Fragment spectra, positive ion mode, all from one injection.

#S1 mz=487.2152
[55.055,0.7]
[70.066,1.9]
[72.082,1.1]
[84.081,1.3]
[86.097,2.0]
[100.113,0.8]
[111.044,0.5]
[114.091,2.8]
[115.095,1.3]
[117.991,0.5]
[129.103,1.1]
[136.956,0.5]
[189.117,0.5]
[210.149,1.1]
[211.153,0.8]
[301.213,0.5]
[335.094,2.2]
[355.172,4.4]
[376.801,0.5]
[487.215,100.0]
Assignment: Neutral losses: C5H8O4 to 355.172. Low-mass fragments fit 129.103 C6H13N2O+, 114.091 C6H12NO+, 111.044 C6H7O2+, 100.113 C6H14N+, 84.081 C5H10N+. Often a marker: 84.081 (lysine or pipecolate immonium); isomers are possible. Formula: undetermined. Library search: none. Energy setting: 27.5.

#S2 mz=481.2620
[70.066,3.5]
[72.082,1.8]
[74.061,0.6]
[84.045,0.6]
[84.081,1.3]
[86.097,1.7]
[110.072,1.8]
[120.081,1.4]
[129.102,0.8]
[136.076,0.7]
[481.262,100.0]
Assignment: Low-mass fragments fit 136.076 C8H10NO+, 129.102 C6H13N2O+, 120.081 C8H10N+, 110.072 C5H8N3+, 84.045 C4H6NO+, 74.061 C3H8NO+. Often a marker: 136.076 (tyrosine immonium), 120.081 (phenylalanine immonium), 110.072 (histidine immonium); isomers are possible. Formula: undetermined. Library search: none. Energy setting: 27.5.

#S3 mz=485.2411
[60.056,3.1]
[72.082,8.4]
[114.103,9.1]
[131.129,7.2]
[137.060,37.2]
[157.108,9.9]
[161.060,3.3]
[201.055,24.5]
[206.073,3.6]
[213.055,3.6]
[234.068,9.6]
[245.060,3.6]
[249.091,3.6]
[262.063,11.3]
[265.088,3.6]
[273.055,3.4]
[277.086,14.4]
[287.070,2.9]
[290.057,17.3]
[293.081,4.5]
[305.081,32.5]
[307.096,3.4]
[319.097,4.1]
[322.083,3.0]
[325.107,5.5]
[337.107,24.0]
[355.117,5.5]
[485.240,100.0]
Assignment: Low-mass fragments fit 157.108 C6H13N4O+, 131.129 C5H15N4+, 114.103 C5H12N3+. Formula: undetermined. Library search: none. Energy setting: 27.5.

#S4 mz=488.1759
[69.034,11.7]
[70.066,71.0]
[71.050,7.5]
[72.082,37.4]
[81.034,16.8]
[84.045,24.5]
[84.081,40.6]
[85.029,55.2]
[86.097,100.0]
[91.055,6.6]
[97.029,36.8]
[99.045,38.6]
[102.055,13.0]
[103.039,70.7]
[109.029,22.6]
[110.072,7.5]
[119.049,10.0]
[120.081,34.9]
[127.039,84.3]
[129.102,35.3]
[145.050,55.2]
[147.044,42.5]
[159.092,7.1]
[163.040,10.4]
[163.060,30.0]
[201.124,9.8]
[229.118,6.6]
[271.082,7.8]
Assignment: Ion formula probably C21H30NO12+. (p = 0.83). Energy setting: 27.5.
Annotated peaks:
  m/z 69.034 C4H5O+
  m/z 70.066 C4H8N+
  m/z 71.050 C4H7O+
  m/z 72.082 C4H10N+
  m/z 81.034 C5H5O+
  m/z 84.045 C4H6NO+
  m/z 84.081 C5H10N+
  m/z 85.029 C4H5O2+
  m/z 86.097 C5H12N+
  m/z 91.055 C7H7+
  m/z 97.029 C5H5O2+
  m/z 99.045 C5H7O2+
  m/z 102.055 C4H8NO2+
  m/z 103.039 C4H7O3+
  m/z 109.029 C6H5O2+
  m/z 119.049 C8H7O+
  m/z 120.081 C8H10N+
  m/z 127.039 C6H7O3+
  m/z 145.050 C6H9O4+
  m/z 147.044 C9H7O2+
  m/z 163.040 C9H7O3+
  m/z 163.060 C6H11O5+
  m/z 271.082 C12H15O7+

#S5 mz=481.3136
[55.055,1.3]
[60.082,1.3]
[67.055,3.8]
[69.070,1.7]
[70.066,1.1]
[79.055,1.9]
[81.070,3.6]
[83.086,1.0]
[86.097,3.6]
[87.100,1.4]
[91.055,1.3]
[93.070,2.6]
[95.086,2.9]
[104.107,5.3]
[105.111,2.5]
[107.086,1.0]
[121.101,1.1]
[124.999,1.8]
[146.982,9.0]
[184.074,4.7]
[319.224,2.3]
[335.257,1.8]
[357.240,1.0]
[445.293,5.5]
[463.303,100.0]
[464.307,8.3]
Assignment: Ion formula probably C25H46NaO7+. (p = 0.66). Energy setting: 27.5.
Annotated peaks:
  m/z 463.303 C25H44NaO6+ (loss of H2O)

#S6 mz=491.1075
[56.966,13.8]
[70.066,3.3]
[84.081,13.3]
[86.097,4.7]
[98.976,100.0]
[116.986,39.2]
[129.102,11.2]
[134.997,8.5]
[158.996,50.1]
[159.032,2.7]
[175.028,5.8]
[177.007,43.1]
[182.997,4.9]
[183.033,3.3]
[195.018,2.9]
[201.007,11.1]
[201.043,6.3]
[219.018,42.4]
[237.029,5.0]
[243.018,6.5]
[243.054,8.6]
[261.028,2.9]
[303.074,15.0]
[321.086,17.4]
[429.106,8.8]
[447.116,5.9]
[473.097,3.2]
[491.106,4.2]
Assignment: Low-mass fragments fit 129.102 C6H13N2O+, 84.081 C5H10N+. Formula: undetermined. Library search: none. Energy setting: 27.5.

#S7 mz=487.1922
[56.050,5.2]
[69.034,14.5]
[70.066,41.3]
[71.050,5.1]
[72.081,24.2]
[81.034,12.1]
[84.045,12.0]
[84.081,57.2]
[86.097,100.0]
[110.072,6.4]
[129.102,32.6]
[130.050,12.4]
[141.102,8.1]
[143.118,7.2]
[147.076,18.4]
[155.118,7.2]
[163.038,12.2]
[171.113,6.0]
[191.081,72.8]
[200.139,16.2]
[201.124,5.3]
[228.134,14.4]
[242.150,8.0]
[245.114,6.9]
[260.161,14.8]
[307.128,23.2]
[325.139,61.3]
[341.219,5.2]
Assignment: Likely formula C21H30N2O11 ([M+H]+, ion C21H31N2O11+). (p = 0.73). Energy setting: 27.5.
Annotated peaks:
  m/z 56.050 C3H6N+
  m/z 69.034 C4H5O+
  m/z 70.066 C4H8N+
  m/z 71.050 C4H7O+
  m/z 72.081 C4H10N+
  m/z 81.034 C5H5O+
  m/z 84.045 C4H6NO+
  m/z 84.081 C5H10N+
  m/z 86.097 C5H12N+
  m/z 129.102 C6H13N2O+
  m/z 130.050 C5H8NO3+
  m/z 141.102 C7H13N2O+
  m/z 143.118 C7H15N2O+
  m/z 147.076 C5H11N2O3+
  m/z 155.118 C8H15N2O+
  m/z 171.113 C8H15N2O2+
  m/z 191.081 C10H11N2O2+
  m/z 201.124 C9H17N2O3+
  m/z 245.114 C10H17N2O5+
  m/z 325.139 C15H21N2O6+

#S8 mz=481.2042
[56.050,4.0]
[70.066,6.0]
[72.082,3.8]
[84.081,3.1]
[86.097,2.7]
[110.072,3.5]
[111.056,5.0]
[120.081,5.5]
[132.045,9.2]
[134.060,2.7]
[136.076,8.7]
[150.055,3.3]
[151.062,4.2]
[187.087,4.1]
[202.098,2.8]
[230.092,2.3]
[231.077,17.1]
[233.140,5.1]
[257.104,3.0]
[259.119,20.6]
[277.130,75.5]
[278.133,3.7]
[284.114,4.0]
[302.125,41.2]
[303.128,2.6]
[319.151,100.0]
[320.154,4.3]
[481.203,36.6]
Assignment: Neutral losses: C6H10O5 to 319.151. Low-mass fragments fit 136.076 C8H10NO+, 120.081 C8H10N+. Formula: undetermined. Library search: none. Energy setting: 27.5.

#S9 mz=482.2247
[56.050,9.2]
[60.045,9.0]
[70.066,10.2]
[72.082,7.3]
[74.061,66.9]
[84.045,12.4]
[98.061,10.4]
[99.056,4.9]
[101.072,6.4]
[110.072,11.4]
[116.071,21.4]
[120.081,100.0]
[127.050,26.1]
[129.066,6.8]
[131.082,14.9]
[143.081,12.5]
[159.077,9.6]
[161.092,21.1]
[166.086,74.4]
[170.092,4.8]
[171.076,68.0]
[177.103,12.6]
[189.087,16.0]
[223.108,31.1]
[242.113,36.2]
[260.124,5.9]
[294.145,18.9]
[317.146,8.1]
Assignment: Low-mass fragments fit 171.076 C7H11N2O3+, 161.092 C6H13N2O3+, 159.077 C6H11N2O3+, 143.081 C6H11N2O2+, 131.082 C5H11N2O2+, 129.066 C5H9N2O2+, 127.050 C5H7N2O2+, 120.081 C8H10N+, 116.071 C5H10NO2+, 110.072 C5H8N3+, 101.072 C4H9N2O+, 98.061 C5H8NO+, 84.045 C4H6NO+. Often a marker: 120.081 (phenylalanine immonium); isomers are possible. Formula candidates: C21H32N5O8+ (86% of fragment height). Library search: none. Energy setting: 27.5.

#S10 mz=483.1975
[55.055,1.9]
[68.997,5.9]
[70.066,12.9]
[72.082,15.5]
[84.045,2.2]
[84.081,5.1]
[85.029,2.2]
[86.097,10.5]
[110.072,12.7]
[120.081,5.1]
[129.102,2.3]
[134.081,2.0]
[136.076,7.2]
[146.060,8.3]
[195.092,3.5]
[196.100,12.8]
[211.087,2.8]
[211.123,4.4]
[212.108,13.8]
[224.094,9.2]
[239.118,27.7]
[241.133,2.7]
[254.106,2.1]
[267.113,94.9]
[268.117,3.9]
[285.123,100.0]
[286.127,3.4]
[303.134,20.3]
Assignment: Likely formula C22H30N2O10 ([M+H]+, ion C22H31N2O10+). (p = 0.71). Energy setting: 27.5.
Annotated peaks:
  m/z 68.997 C3HO2+
  m/z 70.066 C4H8N+
  m/z 72.082 C4H10N+
  m/z 84.081 C5H10N+
  m/z 86.097 C5H12N+
  m/z 120.081 C8H10N+
  m/z 136.076 C8H10NO+
  m/z 146.060 C9H8NO+
  m/z 196.100 C13H12N2+•
  m/z 211.123 C14H15N2+
  m/z 212.108 C14H14NO+
  m/z 239.118 C15H15N2O+
  m/z 285.123 C16H17N2O3+
  m/z 303.134 C16H19N2O4+

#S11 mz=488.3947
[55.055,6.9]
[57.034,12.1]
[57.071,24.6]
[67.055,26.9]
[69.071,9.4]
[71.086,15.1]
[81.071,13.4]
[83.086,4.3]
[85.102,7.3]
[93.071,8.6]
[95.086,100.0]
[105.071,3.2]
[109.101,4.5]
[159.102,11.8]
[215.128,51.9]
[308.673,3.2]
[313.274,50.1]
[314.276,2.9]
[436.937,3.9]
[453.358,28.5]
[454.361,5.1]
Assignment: Ion formula probably C27H54NO6+. Energy setting: 27.5.
Annotated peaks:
  m/z 55.055 C4H7+
  m/z 57.034 C3H5O+
  m/z 57.071 C4H9+
  m/z 67.055 C5H7+
  m/z 69.071 C5H9+
  m/z 71.086 C5H11+
  m/z 81.071 C6H9+
  m/z 83.086 C6H11+
  m/z 85.102 C6H13+
  m/z 93.071 C7H9+
  m/z 95.086 C7H11+
  m/z 109.101 C8H13+
  m/z 159.102 C8H15O3+
  m/z 215.128 C11H19O4+
  m/z 313.274 C19H37O3+
  m/z 453.358 C27H49O5+ (loss of H2O + NH3)

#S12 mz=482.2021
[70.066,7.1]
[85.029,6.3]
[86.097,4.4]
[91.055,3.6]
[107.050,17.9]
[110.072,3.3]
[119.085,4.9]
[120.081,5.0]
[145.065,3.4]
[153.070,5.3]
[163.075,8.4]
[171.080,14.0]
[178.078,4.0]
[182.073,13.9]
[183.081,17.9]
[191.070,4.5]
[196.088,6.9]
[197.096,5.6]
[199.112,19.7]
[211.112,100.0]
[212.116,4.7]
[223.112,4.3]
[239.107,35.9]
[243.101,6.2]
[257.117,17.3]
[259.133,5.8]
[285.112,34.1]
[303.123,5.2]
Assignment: Low-mass fragments fit 171.080 C12H11O+, 107.050 C7H7O+. Formula: undetermined. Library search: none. Energy setting: 27.5.

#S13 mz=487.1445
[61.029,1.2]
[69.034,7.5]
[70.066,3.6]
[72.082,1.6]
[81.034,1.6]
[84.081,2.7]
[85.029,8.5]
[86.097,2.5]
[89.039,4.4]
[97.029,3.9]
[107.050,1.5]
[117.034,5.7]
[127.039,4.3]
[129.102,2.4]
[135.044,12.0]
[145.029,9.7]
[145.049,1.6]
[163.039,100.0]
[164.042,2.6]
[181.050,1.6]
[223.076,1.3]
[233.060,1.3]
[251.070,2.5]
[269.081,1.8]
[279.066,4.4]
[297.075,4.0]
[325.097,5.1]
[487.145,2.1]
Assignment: Tentatively 6-Caffeoylsucrose, O=C(C=Cc1ccc(O)c(O)c1)OCC1OC(OC2(CO)OC(CO)C(O)C2O)C(O)C(O)C1O or a related isomer (C21H28O14, [M+H-H2O]+). Likely class: Cinnamic acids and derivatives. (p = 0.51). Energy setting: 27.5.
Annotated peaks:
  m/z 69.034 C4H5O+
  m/z 85.029 C4H5O2+
  m/z 89.039 C7H5+
  m/z 117.034 C8H5O+
  m/z 127.039 C6H7O3+
  m/z 135.044 C8H7O2+
  m/z 145.029 C9H5O2+
  m/z 163.039 C9H7O3+
  m/z 487.145 C21H27O13+ (precursor)

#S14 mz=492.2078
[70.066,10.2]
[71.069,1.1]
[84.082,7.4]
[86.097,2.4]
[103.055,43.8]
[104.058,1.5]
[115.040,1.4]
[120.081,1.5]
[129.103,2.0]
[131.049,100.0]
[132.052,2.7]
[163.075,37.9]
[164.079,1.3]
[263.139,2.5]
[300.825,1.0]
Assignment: Tentatively COc1cc(C=CCO)ccc1OC1OC(COC2OCC(O)(CO)C2O)C(O)C(O)C1O or a related isomer (C21H30O12, [M+NH4]+). (p = 0.52). Energy setting: 27.5.
Annotated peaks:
  m/z 103.055 C8H7+
  m/z 131.049 C9H7O+
  m/z 163.075 C10H11O2+
Ranked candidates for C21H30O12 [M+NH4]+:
  0.06 COc1cc(C=CCO)ccc1OC1OC(CO)C(O)C(OC2OCC(O)(CO)C2O)C1O
  0.04 COc1cc(C=CCOC2OC(COC3OCC(O)(CO)C3O)C(O)C(O)C2O)ccc1O
  0.04 COc1cc(C=CCO)ccc1OC1OC(COC2OCC(O)(CO)C2O)C(O)C(O)C1O
  0.86 other

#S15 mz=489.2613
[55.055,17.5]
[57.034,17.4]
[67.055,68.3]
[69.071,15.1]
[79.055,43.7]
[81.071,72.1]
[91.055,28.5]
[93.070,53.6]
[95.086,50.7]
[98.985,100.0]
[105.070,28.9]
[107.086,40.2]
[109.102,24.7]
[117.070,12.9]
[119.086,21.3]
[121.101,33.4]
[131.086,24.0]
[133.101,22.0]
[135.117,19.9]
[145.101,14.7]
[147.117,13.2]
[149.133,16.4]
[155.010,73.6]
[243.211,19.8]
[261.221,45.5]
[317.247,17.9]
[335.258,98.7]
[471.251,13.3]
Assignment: Ion formula probably C24H42O8P+. (p = 0.52). Energy setting: 27.5.
Annotated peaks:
  m/z 55.055 C4H7+
  m/z 57.034 C3H5O+
  m/z 67.055 C5H7+
  m/z 69.071 C5H9+
  m/z 79.055 C6H7+
  m/z 81.071 C6H9+
  m/z 91.055 C7H7+
  m/z 93.070 C7H9+
  m/z 95.086 C7H11+
  m/z 98.985 H4O4P+
  m/z 105.070 C8H9+
  m/z 107.086 C8H11+
  m/z 109.102 C8H13+
  m/z 117.070 C9H9+
  m/z 119.086 C9H11+
  m/z 121.101 C9H13+
  m/z 131.086 C10H11+
  m/z 133.101 C10H13+
  m/z 135.117 C10H15+
  m/z 145.101 C11H13+
  m/z 147.117 C11H15+
  m/z 149.133 C11H17+
  m/z 155.010 C3H8O5P+
  m/z 243.211 C18H27+
  m/z 261.221 C18H29O+
  m/z 335.258 C21H35O3+
  m/z 471.251 C24H40O7P+ (loss of H2O)

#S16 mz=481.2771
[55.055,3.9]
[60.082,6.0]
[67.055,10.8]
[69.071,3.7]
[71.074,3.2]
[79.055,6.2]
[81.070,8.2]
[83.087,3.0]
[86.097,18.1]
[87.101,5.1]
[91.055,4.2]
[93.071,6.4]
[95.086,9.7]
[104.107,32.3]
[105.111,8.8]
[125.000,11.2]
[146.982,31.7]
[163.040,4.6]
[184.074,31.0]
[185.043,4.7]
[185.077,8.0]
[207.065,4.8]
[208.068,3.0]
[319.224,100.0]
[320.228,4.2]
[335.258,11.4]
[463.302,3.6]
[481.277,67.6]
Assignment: Neutral losses: C6H10O5 to 319.224. Low-mass fragments fit 104.107 C5H14NO+, 95.086 C7H11+, 93.071 C7H9+, 86.097 C5H12N+, 81.070 C6H9+. Often a marker: 104.107 (choline); isomers are possible. Formula: undetermined. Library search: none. Energy setting: 27.5.

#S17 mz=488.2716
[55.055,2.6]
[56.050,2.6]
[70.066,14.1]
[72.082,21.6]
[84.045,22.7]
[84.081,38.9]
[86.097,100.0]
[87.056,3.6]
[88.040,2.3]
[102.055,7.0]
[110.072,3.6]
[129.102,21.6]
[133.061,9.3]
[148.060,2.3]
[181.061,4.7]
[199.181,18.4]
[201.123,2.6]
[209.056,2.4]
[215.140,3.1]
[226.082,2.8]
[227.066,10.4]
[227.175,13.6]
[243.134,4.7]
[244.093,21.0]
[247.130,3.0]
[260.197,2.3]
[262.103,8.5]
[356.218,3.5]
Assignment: Likely formula C21H37N5O8 ([M+H]+, ion C21H38N5O8+). (p = 0.79). Energy setting: 27.5.
Annotated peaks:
  m/z 70.066 C4H8N+
  m/z 72.082 C4H10N+
  m/z 84.045 C4H6NO+
  m/z 84.081 C5H10N+
  m/z 86.097 C5H12N+
  m/z 102.055 C4H8NO2+
  m/z 129.102 C6H13N2O+
  m/z 133.061 C4H9N2O3+
  m/z 181.061 C8H9N2O3+
  m/z 199.181 C11H23N2O+
  m/z 227.066 C9H11N2O5+
  m/z 227.175 C12H23N2O2+
  m/z 243.134 C11H19N2O4+
  m/z 244.093 C9H14N3O5+
  m/z 262.103 C9H16N3O6+

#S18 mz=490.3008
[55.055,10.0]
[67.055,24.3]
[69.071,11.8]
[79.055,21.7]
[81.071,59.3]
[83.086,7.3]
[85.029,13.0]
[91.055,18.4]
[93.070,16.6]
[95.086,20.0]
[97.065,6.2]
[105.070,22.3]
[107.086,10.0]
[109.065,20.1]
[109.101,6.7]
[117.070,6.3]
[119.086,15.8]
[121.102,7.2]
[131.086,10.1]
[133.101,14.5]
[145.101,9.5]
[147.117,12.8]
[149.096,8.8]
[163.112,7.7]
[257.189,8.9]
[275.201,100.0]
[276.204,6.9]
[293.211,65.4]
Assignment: Ion formula probably C24H44NO9+. (p = 0.64). Energy setting: 27.5.
Annotated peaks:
  m/z 55.055 C4H7+
  m/z 67.055 C5H7+
  m/z 69.071 C5H9+
  m/z 79.055 C6H7+
  m/z 81.071 C6H9+
  m/z 83.086 C6H11+
  m/z 85.029 C4H5O2+
  m/z 91.055 C7H7+
  m/z 93.070 C7H9+
  m/z 95.086 C7H11+
  m/z 97.065 C6H9O+
  m/z 105.070 C8H9+
  m/z 107.086 C8H11+
  m/z 109.065 C7H9O+
  m/z 109.101 C8H13+
  m/z 117.070 C9H9+
  m/z 119.086 C9H11+
  m/z 121.102 C9H13+
  m/z 131.086 C10H11+
  m/z 133.101 C10H13+
  m/z 145.101 C11H13+
  m/z 147.117 C11H15+
  m/z 149.096 C10H13O+
  m/z 163.112 C11H15O+
  m/z 293.211 C18H29O3+

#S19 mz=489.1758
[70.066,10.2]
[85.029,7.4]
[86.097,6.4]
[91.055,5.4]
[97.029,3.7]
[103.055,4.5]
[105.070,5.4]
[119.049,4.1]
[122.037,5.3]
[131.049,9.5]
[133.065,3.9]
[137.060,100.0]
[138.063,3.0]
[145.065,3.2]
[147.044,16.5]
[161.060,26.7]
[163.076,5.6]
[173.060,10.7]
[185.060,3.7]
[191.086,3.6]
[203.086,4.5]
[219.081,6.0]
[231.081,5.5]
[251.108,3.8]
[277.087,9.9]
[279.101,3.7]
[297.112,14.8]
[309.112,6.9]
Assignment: Low-mass fragments fit 105.070 C8H9+, 91.055 C7H7+, 85.029 C4H5O2+. Formula: undetermined. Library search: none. Energy setting: 27.5.
